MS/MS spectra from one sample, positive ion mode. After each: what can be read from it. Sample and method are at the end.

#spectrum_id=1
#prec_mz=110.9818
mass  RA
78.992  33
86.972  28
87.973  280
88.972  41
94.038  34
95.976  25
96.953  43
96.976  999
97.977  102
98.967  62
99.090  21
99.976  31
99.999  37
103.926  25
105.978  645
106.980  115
Likely inorganic or metal-containing ion. It comes off at 5.2 min.

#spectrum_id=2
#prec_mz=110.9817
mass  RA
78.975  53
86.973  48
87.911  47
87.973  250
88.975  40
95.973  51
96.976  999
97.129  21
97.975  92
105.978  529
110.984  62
Likely inorganic or metal-containing ion. It comes off at 5.3 min.

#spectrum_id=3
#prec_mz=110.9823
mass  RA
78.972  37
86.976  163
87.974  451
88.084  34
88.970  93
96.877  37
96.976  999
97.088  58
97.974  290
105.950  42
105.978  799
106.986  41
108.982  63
Likely inorganic or metal-containing ion. It comes off at 5.3 min.

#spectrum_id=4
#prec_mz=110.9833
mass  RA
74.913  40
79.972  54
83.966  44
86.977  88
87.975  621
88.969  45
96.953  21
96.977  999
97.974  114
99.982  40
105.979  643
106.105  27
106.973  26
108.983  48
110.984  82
Likely inorganic or metal-containing ion. It comes off at 5.3 min.

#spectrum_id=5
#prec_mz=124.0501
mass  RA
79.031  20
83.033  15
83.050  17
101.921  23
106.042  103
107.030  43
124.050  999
Ion formula probably C5H6N3O+. It comes off at 5.9 min.

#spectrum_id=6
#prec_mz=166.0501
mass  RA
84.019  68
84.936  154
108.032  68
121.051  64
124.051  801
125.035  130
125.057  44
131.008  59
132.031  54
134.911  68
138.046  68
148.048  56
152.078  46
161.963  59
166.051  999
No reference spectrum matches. Ranked ion formulas (unconfirmed): C8H8NO3+ (33% of fragment height). Top candidate: [M+H]+ of C8H7NO3. It comes off at 6.1 min.

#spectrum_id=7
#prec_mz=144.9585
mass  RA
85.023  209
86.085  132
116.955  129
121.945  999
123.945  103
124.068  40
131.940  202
Likely inorganic or metal-containing ion. It comes off at 7.8 min.

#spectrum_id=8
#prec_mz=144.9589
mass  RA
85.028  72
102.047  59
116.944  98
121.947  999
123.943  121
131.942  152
Likely inorganic or metal-containing ion. It comes off at 7.8 min.

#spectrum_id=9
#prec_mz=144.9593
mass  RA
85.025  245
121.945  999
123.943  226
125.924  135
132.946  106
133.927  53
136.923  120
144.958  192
Likely inorganic or metal-containing ion. It comes off at 7.8 min.

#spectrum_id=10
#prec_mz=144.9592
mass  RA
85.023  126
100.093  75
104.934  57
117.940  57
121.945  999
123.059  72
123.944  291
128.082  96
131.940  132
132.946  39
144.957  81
Likely inorganic or metal-containing ion. It comes off at 7.9 min.

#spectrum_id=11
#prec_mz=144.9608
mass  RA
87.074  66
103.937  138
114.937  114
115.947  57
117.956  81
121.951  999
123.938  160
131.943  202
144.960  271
Likely inorganic or metal-containing ion. It comes off at 8.0 min.

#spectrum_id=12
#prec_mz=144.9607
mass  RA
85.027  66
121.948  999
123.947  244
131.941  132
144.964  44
Likely inorganic or metal-containing ion. It comes off at 8.0 min.

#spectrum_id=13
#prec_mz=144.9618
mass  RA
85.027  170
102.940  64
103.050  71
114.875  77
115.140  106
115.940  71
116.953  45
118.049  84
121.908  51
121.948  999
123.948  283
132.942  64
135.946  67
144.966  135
Likely inorganic or metal-containing ion. A better scan would help confirm this. It comes off at 8.1 min.

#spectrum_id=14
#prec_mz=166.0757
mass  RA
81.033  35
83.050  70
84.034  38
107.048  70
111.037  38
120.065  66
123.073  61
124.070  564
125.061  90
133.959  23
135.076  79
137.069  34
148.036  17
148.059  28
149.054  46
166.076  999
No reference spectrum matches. No confident formula. By mass alone: 125.061 C7H9O2+. It comes off at 8.2 min.

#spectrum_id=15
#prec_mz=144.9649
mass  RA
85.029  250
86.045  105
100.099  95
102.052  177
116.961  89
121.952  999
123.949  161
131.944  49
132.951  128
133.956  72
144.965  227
Likely inorganic or metal-containing ion. It comes off at 8.4 min.

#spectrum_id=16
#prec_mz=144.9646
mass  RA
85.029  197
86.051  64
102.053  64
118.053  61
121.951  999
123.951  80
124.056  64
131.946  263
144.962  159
Likely inorganic or metal-containing ion. It comes off at 8.4 min.

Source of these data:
Organism listed for the study: Escherichia coli
Mass spectrometer: maXis 4G
Extract: solid-phase extraction, methanol eluate
Material: culture supernatant
Medium: tryptic soy broth
Project: AMG Bloom Attack
Repository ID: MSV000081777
